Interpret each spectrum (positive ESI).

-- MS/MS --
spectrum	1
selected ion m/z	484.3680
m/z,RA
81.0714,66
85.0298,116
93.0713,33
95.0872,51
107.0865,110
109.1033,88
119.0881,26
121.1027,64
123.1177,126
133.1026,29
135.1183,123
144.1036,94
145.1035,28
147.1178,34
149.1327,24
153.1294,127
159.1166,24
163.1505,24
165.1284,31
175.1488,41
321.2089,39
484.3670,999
Ion formula probably C27H50NO6+. It comes off at 4.9 min.
Annotated peaks: 484.3670 C27H50NO6+ (precursor); 175.1488 C13H19+; 165.1284 C11H17O+; 159.1166 C12H15+; 149.1327 C11H17+; 147.1178 C11H15+; 135.1183 C10H15+; 133.1026 C10H13+; 123.1177 C9H15+; 121.1027 C9H13+; 107.0865 C8H11+; 93.0713 C7H9+; 85.0298 C4H5O2+; 81.0714 C6H9+

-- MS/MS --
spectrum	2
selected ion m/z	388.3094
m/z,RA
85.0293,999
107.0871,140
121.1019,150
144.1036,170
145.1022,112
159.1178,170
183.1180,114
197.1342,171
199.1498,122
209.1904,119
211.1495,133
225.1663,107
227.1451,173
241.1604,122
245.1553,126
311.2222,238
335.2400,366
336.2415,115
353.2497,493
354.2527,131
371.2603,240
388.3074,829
Composition C21H42NO5+; not identified further. A better scan would help confirm this. It comes off at 5.1 min.
Annotated peaks: 388.3074 C21H42NO5+ (precursor); 311.2222 C18H31O4+ (C3H11NO lost); 211.1495 C16H19+ (C5H23NO5 lost); 209.1904 C14H25O+ (C7H17NO4 lost); 199.1498 C15H19+ (C6H23NO5 lost); 197.1342 C15H17+ (C6H25NO5 lost); 183.1180 C14H15+; 159.1178 C12H15+; 145.1022 C11H13+; 121.1019 C9H13+; 107.0871 C8H11+; 85.0293 C4H5O2+

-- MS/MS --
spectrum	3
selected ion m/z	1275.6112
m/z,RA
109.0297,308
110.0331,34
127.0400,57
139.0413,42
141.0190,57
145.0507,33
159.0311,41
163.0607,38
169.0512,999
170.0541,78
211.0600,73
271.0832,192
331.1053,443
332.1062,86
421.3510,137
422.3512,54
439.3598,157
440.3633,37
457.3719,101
[M+H]+ of C61H94O28; probably Soyasaponin Af, CC(=O)OCC1OC(OC2C(O)COC(OC3C(O)C(C)(C)CC4C5=CCC6C7(C)CCC(OC8OC(C(=O)O)C(O)C(O)C8OC8OC(CO)C(O)C(O)C8O)C(C)(CO)C7CCC6(C)C5(C)CCC43C)C2O)C(OC(C)=O)C(OC(C)=O)C1OC(C)=O or a near isomer. It comes off at 5.1 min.
Structure candidates for C61H94O28 [M+H]+, most likely first: Soyasaponin Af, CC(=O)OCC1OC(OC2C(O)COC(OC3C(O)C(C)(C)CC4C5=CCC6C7(C)CCC(OC8OC(C(=O)O)C(O)C(O)C8OC8OC(CO)C(O)C(O)C8O)C(C)(CO)C7CCC6(C)C5(C)CCC43C)C2O)C(OC(C)=O)C(OC(C)=O)C1OC(C)=O 78%; not listed 22%
Annotated peaks: 457.3719 C30H49O3+; 439.3598 C30H47O2+; 331.1053 C14H19O9+; 271.0832 C12H15O7+; 211.0600 C10H11O5+; 169.0512 C8H9O4+; 141.0190 C6H5O4+; 127.0400 C6H7O3+; 109.0297 C6H5O2+

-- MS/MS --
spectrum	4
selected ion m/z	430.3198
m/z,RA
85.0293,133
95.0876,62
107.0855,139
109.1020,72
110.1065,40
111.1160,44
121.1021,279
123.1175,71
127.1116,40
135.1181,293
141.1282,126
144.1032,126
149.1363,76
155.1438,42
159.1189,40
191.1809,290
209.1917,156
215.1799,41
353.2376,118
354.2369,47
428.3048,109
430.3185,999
C23H44NO6+; most likely C23H43NO6 as [M+H]+. No structure assigned. Likely class: Fatty Acyls. It comes off at 5.1 min.
Annotated peaks: 430.3185 C23H44NO6+ (precursor); 215.1799 C16H23+; 209.1917 C14H25O+; 191.1809 C14H23+; 155.1438 C10H19O+; 144.1032 C7H14NO2+; 141.1282 C9H17O+; 135.1181 C10H15+; 127.1116 C8H15O+; 123.1175 C9H15+; 121.1021 C9H13+; 111.1160 C8H15+; 109.1020 C8H13+; 107.0855 C8H11+; 85.0293 C4H5O2+

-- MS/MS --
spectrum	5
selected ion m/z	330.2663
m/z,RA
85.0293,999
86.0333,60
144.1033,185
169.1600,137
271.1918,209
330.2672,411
Likely the lipid CAR 11:0 (C18H35NO4, [M+H]+). It comes off at 5.2 min.
Annotated peaks: 330.2672 C18H36NO4+ (precursor); 271.1918 C15H27O4+ (C3H9N lost); 169.1600 C11H21O+ (C7H15NO3 lost); 144.1033 C7H14NO2+ (C11H22O2 lost); 85.0293 C4H5O2+

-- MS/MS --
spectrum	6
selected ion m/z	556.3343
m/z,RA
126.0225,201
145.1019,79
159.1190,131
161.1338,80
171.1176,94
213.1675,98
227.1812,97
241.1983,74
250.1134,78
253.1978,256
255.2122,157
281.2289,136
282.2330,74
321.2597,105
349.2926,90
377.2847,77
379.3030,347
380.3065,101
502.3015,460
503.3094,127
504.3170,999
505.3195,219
Composition C29H50NO7S+; not identified further. It comes off at 5.2 min.
Annotated peaks: 502.3015 C29H44NO4S+ (3 H2O lost); 377.2847 C27H37O+ (C2H13NO6S lost); 321.2597 C21H37S+; 255.2122 C19H27+; 253.1978 C16H29S+; 250.1134 C10H20NO4S+; 241.1983 C15H29S+; 227.1812 C17H23+; 213.1675 C13H25S+; 171.1176 C13H15+; 161.1338 C12H17+; 145.1019 C11H13+; 126.0225 C2H8NO3S+

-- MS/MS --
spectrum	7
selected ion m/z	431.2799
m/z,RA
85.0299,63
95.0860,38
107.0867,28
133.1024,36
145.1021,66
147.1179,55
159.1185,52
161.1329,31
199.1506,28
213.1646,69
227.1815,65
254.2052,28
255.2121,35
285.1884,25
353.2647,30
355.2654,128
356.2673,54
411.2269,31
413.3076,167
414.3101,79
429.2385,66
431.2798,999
Composition C24H40NaO5+; not identified further. Likely class: Steroids and steroid derivatives. It comes off at 5.4 min.
Annotated peaks: 431.2798 C24H40NaO5+ (precursor); 355.2654 C24H35O2+ (H5NaO3 lost); 255.2121 C19H27+ (C5H13NaO5 lost); 227.1815 C17H23+; 213.1646 C16H21+; 161.1329 C12H17+; 159.1185 C12H15+; 147.1179 C11H15+; 145.1021 C11H13+; 133.1024 C10H13+; 107.0867 C8H11+; 95.0860 C7H11+; 85.0299 C4H5O2+

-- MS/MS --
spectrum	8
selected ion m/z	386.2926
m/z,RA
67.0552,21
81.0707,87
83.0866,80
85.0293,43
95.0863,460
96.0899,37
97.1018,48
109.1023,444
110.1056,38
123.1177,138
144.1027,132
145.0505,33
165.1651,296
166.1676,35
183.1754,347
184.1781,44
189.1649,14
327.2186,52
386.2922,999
C21H40NO5+; most likely C21H39NO5 as [M+H]+. No structure assigned. It comes off at 5.4 min.
Annotated peaks: 386.2922 C21H40NO5+ (precursor); 327.2186 C18H31O5+ (C3H9N lost); 183.1754 C12H23O+; 165.1651 C12H21+; 145.0505 C6H9O4+; 144.1027 C7H14NO2+; 123.1177 C9H15+; 109.1023 C8H13+; 97.1018 C7H13+; 95.0863 C7H11+; 85.0293 C4H5O2+; 83.0866 C6H11+; 81.0707 C6H9+; 67.0552 C5H7+

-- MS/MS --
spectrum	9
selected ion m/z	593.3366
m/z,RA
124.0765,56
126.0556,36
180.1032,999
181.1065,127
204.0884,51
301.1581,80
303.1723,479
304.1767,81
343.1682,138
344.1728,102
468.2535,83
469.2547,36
Tentatively Urobilinogen, CCC1=C(C)C(Cc2[nH]c(Cc3[nH]c(CC4NC(=O)C(C)=C4CC)c(C)c3CCC(=O)O)c(CCC(=O)O)c2C)NC1=O (C33H44N4O6, [M+H]+). It comes off at 5.4 min.
Structure candidates for C33H44N4O6 [M+H]+, most likely first: Urobilinogen, CCC1=C(C)C(Cc2[nH]c(Cc3[nH]c(CC4NC(=O)C(C)=C4CC)c(C)c3CCC(=O)O)c(CCC(=O)O)c2C)NC1=O 64%; CCC1=C(C)C(Cc2[nH]c(Cc3[nH]c(CC4NC(=O)C(CC)=C4C)c(C)c3CCC(=O)O)c(CCC(=O)O)c2C)NC1=O 6%; not listed 30%
Annotated peaks: 303.1723 C17H23N2O3+; 301.1581 C22H21O+; 204.0884 C8H14NO5+; 180.1032 C10H14NO2+; 124.0765 C7H10NO+

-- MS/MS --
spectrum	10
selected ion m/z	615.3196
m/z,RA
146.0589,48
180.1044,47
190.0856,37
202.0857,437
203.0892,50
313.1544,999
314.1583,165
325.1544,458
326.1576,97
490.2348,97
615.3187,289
Likely Urobilinogen, CCC1=C(C)C(Cc2[nH]c(Cc3[nH]c(CC4NC(=O)C(C)=C4CC)c(C)c3CCC(=O)O)c(CCC(=O)O)c2C)NC1=O (C33H44N4O6, [M+Na]+). It comes off at 5.4 min.
Structure candidates for C33H44N4O6 [M+Na]+, most likely first: Urobilinogen, CCC1=C(C)C(Cc2[nH]c(Cc3[nH]c(CC4NC(=O)C(C)=C4CC)c(C)c3CCC(=O)O)c(CCC(=O)O)c2C)NC1=O 72%; CCC1=C(C)C(Cc2[nH]c(Cc3[nH]c(CC4NC(=O)C(CC)=C4C)c(C)c3CCC(=O)O)c(CCC(=O)O)c2C)NC1=O 8%; not listed 20%

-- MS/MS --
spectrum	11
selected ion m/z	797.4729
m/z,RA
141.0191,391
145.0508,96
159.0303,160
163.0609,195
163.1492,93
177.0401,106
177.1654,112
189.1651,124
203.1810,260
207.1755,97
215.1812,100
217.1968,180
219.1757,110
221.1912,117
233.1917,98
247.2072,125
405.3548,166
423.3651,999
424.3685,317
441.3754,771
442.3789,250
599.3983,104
[M+H]+ of C42H68O14; a weak lead is Soyasaponin III, CC1(C)CC(O)C2(C)CCC3(C)C(=CCC4C5(C)CCC(OC6OC(C(=O)O)C(O)C(O)C6OC6OC(CO)C(O)C(O)C6O)C(C)(CO)C5CCC43C)C2C1 or something close to it. It comes off at 5.5 min.
Structure candidates for C42H68O14 [M+H]+, most likely first: Soyasaponin III, CC1(C)CC(O)C2(C)CCC3(C)C(=CCC4C5(C)CCC(OC6OC(C(=O)O)C(O)C(O)C6OC6OC(CO)C(O)C(O)C6O)C(C)(CO)C5CCC43C)C2C1 69%; CC1(C)CC2C3=CCC4C5(C)CCC(OC6OC(C(=O)O)C(O)C(O)C6OC6OC(CO)C(O)C(O)C6O)C(C)(CO)C5CCC4(C)C3(C)CCC2(C)CC1O 7%; not listed 24%
Annotated peaks: 441.3754 C30H49O2+; 423.3651 C30H47O+; 405.3548 C30H45+; 247.2072 C17H27O+; 233.1917 C16H25O+; 221.1912 C15H25O+; 219.1757 C15H23O+; 217.1968 C16H25+; 215.1812 C16H23+; 207.1755 C14H23O+; 203.1810 C15H23+; 189.1651 C14H21+; 177.1654 C13H21+; 177.0401 C6H9O6+; 163.1492 C12H19+; 163.0609 C6H11O5+; 159.0303 C6H7O5+; 145.0508 C6H9O4+; 141.0191 C6H5O4+

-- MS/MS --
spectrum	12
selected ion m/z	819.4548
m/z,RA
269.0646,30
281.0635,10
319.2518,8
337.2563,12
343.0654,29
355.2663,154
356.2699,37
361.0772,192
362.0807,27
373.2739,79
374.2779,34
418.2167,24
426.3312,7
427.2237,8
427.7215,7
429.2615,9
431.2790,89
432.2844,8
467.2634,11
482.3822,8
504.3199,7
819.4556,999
C42H68NaO14+; most likely C42H68O14 as [M+Na]+. No structure assigned. It comes off at 5.5 min.
Structure candidates for C42H68O14 [M+Na]+, most likely first: Soyasaponin III, CC1(C)CC(O)C2(C)CCC3(C)C(=CCC4C5(C)CCC(OC6OC(C(=O)O)C(O)C(O)C6OC6OC(CO)C(O)C(O)C6O)C(C)(CO)C5CCC43C)C2C1 31%; CC1(C)CCC2(CO)C(O)CC3(C)C(=CCC4C5(C)CCC(OC6OC(C(=O)O)C(O)C(O)C6OC6OC(CO)C(O)C(O)C6O)C(C)(C)C5CCC43C)C2C1 5%; CC1(C)CC2C3=CCC4C5(C)CCC(OC6OC(C(=O)O)C(O)C(O)C6OC6OC(CO)C(O)C(O)C6O)C(C)(CO)C5CCC4(C)C3(C)CCC2(C)CC1O 4%; not listed 60%
Annotated peaks: 819.4556 C42H68NaO14+ (precursor); 355.2663 C24H35O2+; 337.2563 C17H37O6+; 281.0635 C11H14NaO7+

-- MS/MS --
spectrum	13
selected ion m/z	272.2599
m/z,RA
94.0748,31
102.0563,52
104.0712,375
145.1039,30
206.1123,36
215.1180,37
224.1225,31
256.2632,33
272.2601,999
Ion formula probably C16H34NO2+. A better scan would help confirm this. It comes off at 5.5 min.
Annotated peaks: 272.2601 C16H34NO2+ (precursor); 104.0712 C4H10NO2+ (C12H24 lost); 102.0563 C4H8NO2+ (C12H26 lost)

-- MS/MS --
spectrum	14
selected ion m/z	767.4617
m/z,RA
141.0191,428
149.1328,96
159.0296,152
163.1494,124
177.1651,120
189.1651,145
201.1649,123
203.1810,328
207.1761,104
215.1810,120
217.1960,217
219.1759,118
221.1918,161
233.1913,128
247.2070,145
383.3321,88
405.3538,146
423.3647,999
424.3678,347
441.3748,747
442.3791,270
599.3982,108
[M+H]+ of C41H66O13; probably Soyasaponin IV, CC1(C)CC(O)C2(C)CCC3(C)C(=CCC4C5(C)CCC(OC6OC(C(=O)O)C(O)C(O)C6OC6OCC(O)C(O)C6O)C(C)(CO)C5CCC43C)C2C1 or a near isomer. It comes off at 5.5 min.
Structure candidates for C41H66O13 [M+H]+, most likely first: Soyasaponin IV, CC1(C)CC(O)C2(C)CCC3(C)C(=CCC4C5(C)CCC(OC6OC(C(=O)O)C(O)C(O)C6OC6OCC(O)C(O)C6O)C(C)(CO)C5CCC43C)C2C1 31%; CC1(C)CC(O)C2(C)CCC3(C)C(=CCC4C5(C)CCC(OC6OC(C(=O)O)C(O)C(O)C6OC6OC(CO)C(O)C6O)C(C)(CO)C5CCC43C)C2C1 5%; not listed 64%
Annotated peaks: 441.3748 C30H49O2+; 423.3647 C30H47O+; 405.3538 C30H45+; 383.3321 C27H43O+; 247.2070 C17H27O+; 233.1913 C16H25O+; 221.1918 C15H25O+; 219.1759 C15H23O+; 217.1960 C16H25+; 215.1810 C16H23+; 207.1761 C14H23O+; 203.1810 C15H23+; 201.1649 C15H21+; 189.1651 C14H21+; 177.1651 C13H21+; 163.1494 C12H19+; 159.0296 C6H7O5+; 149.1328 C11H17+; 141.0191 C6H5O4+

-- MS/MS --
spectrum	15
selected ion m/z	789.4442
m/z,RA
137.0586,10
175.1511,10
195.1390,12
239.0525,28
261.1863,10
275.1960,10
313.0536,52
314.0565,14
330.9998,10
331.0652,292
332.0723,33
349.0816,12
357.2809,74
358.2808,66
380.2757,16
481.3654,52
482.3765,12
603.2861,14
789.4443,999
[M+Na]+ of C41H66O13; probably Soyasaponin IV, CC1(C)CC(O)C2(C)CCC3(C)C(=CCC4C5(C)CCC(OC6OC(C(=O)O)C(O)C(O)C6OC6OCC(O)C(O)C6O)C(C)(CO)C5CCC43C)C2C1 or a near isomer. It comes off at 5.5 min.
Structure candidates for C41H66O13 [M+Na]+, most likely first: Soyasaponin IV, CC1(C)CC(O)C2(C)CCC3(C)C(=CCC4C5(C)CCC(OC6OC(C(=O)O)C(O)C(O)C6OC6OCC(O)C(O)C6O)C(C)(CO)C5CCC43C)C2C1 22%; not listed 78%
Annotated peaks: 789.4443 C41H66NaO13+ (precursor); 357.2809 C24H37O2+; 239.0525 C9H12NaO6+; 195.1390 C12H19O2+

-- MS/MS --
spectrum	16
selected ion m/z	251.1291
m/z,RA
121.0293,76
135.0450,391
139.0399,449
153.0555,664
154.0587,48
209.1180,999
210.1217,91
C14H19O4+; most likely C14H18O4 as [M+H]+. No structure assigned. It comes off at 5.5 min.
Annotated peaks: 209.1180 C12H17O3+ (C2H2O lost); 153.0555 C8H9O3+ (C6H10O lost); 139.0399 C7H7O3+ (C7H12O lost); 135.0450 C8H7O2+ (C6H12O2 lost); 121.0293 C7H5O2+ (C7H14O2 lost)

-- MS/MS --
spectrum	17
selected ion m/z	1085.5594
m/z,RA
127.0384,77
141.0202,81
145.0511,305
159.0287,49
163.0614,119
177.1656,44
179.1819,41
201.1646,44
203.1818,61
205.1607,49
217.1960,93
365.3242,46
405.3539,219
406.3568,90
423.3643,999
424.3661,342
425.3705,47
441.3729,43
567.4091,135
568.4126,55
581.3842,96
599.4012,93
[M+H]+ of C54H84O22; probably CC1=C(O)C(=O)CC(OC2CC(C)(C)CC3C4=CCC5C6(C)CCC(OC7OC(C(=O)O)C(O)C(O)C7OC7OC(CO)C(O)C(O)C7OC7OC(CO)C(O)C(O)C7O)C(C)(CO)C6CCC5(C)C4(C)CCC23C)O1 or a near isomer. It comes off at 5.6 min.
Structure candidates for C54H84O22 [M+H]+, most likely first: CC1=C(O)C(=O)CC(OC2CC(C)(C)CC3C4=CCC5C6(C)CCC(OC7OC(C(=O)O)C(O)C(O)C7OC7OC(CO)C(O)C(O)C7OC7OC(CO)C(O)C(O)C7O)C(C)(CO)C6CCC5(C)C4(C)CCC23C)O1 70%; CC1=C(O)C(=O)CC(OC23CCC(C)(C)CC2C2=CCC4C5(C)CCC(OC6OC(C(=O)O)C(O)C(O)C6OC6OC(CO)C(O)C(O)C6OC6OC(CO)C(O)C(O)C6O)C(C)(CO)C5CCC4(C)C2(C)CC3C)O1 7%; not listed 23%
Annotated peaks: 599.4012 C29H59O12+; 441.3729 C30H49O2+; 423.3643 C30H47O+; 405.3539 C30H45+; 365.3242 C27H41+; 217.1960 C16H25+; 205.1607 C14H21O+; 201.1646 C15H21+; 177.1656 C13H21+; 163.0614 C6H11O5+; 159.0287 C6H7O5+; 145.0511 C6H9O4+; 127.0384 C6H7O3+

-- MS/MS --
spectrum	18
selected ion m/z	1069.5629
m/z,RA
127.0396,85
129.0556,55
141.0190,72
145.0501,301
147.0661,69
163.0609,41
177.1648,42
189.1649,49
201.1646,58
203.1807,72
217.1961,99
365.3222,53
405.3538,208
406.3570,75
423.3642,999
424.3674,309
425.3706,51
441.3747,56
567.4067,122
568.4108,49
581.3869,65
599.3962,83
[M+H]+ of C54H84O21; probably Soyasaponin bg, CC1=C(O)C(=O)CC(OC2CC(C)(C)CC3C4=CCC5C6(C)CCC(OC7OC(C(=O)O)C(O)C(O)C7OC7OC(CO)C(O)C(O)C7OC7OC(C)C(O)C(O)C7O)C(C)(CO)C6CCC5(C)C4(C)CCC23C)O1 or a near isomer. It comes off at 5.6 min.
Structure candidates for C54H84O21 [M+H]+, most likely first: Soyasaponin bg, CC1=C(O)C(=O)CC(OC2CC(C)(C)CC3C4=CCC5C6(C)CCC(OC7OC(C(=O)O)C(O)C(O)C7OC7OC(CO)C(O)C(O)C7OC7OC(C)C(O)C(O)C7O)C(C)(CO)C6CCC5(C)C4(C)CCC23C)O1 72%; not listed 28%
Annotated peaks: 441.3747 C30H49O2+; 423.3642 C30H47O+; 405.3538 C30H45+; 365.3222 C27H41+; 217.1961 C16H25+; 203.1807 C15H23+; 201.1646 C15H21+; 189.1649 C14H21+; 177.1648 C13H21+; 163.0609 C6H11O5+; 147.0661 C6H11O4+; 145.0501 C6H9O4+; 141.0190 C6H5O4+; 129.0556 C6H9O3+; 127.0396 C6H7O3+

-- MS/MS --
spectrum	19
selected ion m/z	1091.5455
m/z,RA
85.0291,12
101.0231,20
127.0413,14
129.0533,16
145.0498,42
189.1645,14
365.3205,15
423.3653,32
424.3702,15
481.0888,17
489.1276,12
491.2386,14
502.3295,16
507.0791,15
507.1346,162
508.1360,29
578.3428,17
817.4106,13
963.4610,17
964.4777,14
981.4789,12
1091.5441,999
[M+Na]+ of C54H84O21; a weak lead is Soyasaponin bg, CC1=C(O)C(=O)CC(OC2CC(C)(C)CC3C4=CCC5C6(C)CCC(OC7OC(C(=O)O)C(O)C(O)C7OC7OC(CO)C(O)C(O)C7OC7OC(C)C(O)C(O)C7O)C(C)(CO)C6CCC5(C)C4(C)CCC23C)O1 or something close to it. It comes off at 5.6 min.
Structure candidates for C54H84O21 [M+Na]+, most likely first: Soyasaponin bg, CC1=C(O)C(=O)CC(OC2CC(C)(C)CC3C4=CCC5C6(C)CCC(OC7OC(C(=O)O)C(O)C(O)C7OC7OC(CO)C(O)C(O)C7OC7OC(C)C(O)C(O)C7O)C(C)(CO)C6CCC5(C)C4(C)CCC23C)O1 69%; not listed 31%
Annotated peaks: 1091.5441 C54H84NaO21+ (precursor); 423.3653 C30H47O+; 189.1645 C14H21+; 145.0498 C6H9O4+; 129.0533 C4H10NaO3+; 101.0231 C4H5O3+; 85.0291 C4H5O2+

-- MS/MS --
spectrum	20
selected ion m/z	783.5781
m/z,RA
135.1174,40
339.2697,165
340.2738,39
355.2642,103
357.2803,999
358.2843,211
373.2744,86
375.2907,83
[M+H]+ of C48H78O8; a weak lead is CC(CCC(=O)O)C1CCC2C3C(O)CC4CC(OC(=O)CCC(C)C5CCC6C7C(O)CC8CC(O)CCC8(C)C7CC(O)C56C)CCC4(C)C3CCC12C or something close to it. It comes off at 5.7 min.
Structure candidates for C48H78O8 [M+H]+, most likely first: CC(CCC(=O)O)C1CCC2C3C(O)CC4CC(OC(=O)CCC(C)C5CCC6C7C(O)CC8CC(O)CCC8(C)C7CC(O)C56C)CCC4(C)C3CCC12C 38%; CC(CCC(=O)OC1CCC2(C)C(C1)CC(O)C1C2CC(O)C2(C)C(C(C)CCC(=O)O)CCC12)C1CCC2C3CCC4CC(O)CCC4(C)C3CC(O)C12C 10%; CC(CCC(=O)OC1CCC2(C)C(C1)CC(O)C1C2CC(O)C2(C)C(C(C)CCC(=O)O)CCC12)C1CCC2C3C(O)CC4CC(O)CCC4(C)C3CCC12C 7%; not listed 45%
Annotated peaks: 375.2907 C24H39O3+; 373.2744 C24H37O3+; 357.2803 C24H37O2+; 355.2642 C24H35O2+; 339.2697 C24H35O+

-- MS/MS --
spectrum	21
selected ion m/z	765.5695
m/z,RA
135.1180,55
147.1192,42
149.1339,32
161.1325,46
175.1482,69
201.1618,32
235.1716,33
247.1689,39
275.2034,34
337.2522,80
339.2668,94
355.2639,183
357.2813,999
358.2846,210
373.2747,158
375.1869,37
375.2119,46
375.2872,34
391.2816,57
Ion formula probably C48H77O7+. Another ion of the same compound would help confirm this. It comes off at 5.7 min.
Annotated peaks: 375.2119 C29H27+; 373.2747 C24H37O3+; 357.2813 C24H37O2+; 355.2639 C24H35O2+; 339.2668 C24H35O+; 337.2522 C24H33O+; 175.1482 C13H19+; 161.1325 C12H17+; 135.1180 C10H15+

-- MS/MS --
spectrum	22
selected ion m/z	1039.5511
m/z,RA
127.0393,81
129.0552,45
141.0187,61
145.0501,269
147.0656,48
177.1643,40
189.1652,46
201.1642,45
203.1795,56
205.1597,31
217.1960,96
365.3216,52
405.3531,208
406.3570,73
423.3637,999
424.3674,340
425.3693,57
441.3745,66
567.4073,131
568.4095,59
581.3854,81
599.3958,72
[M+H]+ of C53H82O20; probably 3-Rha(1-2)Ara(1-2)GluA-22-DDMP Soyasaponenol B (NMR), CC1=C(O)C(=O)CC(OC2CC(C)(C)CC3C4=CCC5C6(C)CCC(OC7OC(C(=O)O)C(O)C(O)C7OC7OCC(O)C(O)C7OC7OC(C)C(O)C(O)C7O)C(C)(CO)C6CCC5(C)C4(C)CCC23C)O1 or a near isomer. Likely class: Organooxygen compounds. It comes off at 5.7 min.
Structure candidates for C53H82O20 [M+H]+, most likely first: 3-Rha(1-2)Ara(1-2)GluA-22-DDMP Soyasaponenol B (NMR), CC1=C(O)C(=O)CC(OC2CC(C)(C)CC3C4=CCC5C6(C)CCC(OC7OC(C(=O)O)C(O)C(O)C7OC7OCC(O)C(O)C7OC7OC(C)C(O)C(O)C7O)C(C)(CO)C6CCC5(C)C4(C)CCC23C)O1 80%; not listed 20%
Annotated peaks: 599.3958 C36H55O7+; 581.3854 C36H53O6+; 441.3745 C30H49O2+; 423.3637 C30H47O+; 405.3531 C30H45+; 365.3216 C27H41+; 217.1960 C16H25+; 203.1795 C15H23+; 201.1642 C15H21+; 189.1652 C14H21+; 177.1643 C13H21+; 147.0656 C6H11O4+; 145.0501 C6H9O4+; 141.0187 C6H5O4+; 129.0552 C6H9O3+; 127.0393 C6H7O3+

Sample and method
Species: Acinonyx jubatus
Acquired on: maXis
Health: unhealthy
Treatment: original diet (Special Beef)
Method: C18 positive ESI maXis
Material: feces
Study: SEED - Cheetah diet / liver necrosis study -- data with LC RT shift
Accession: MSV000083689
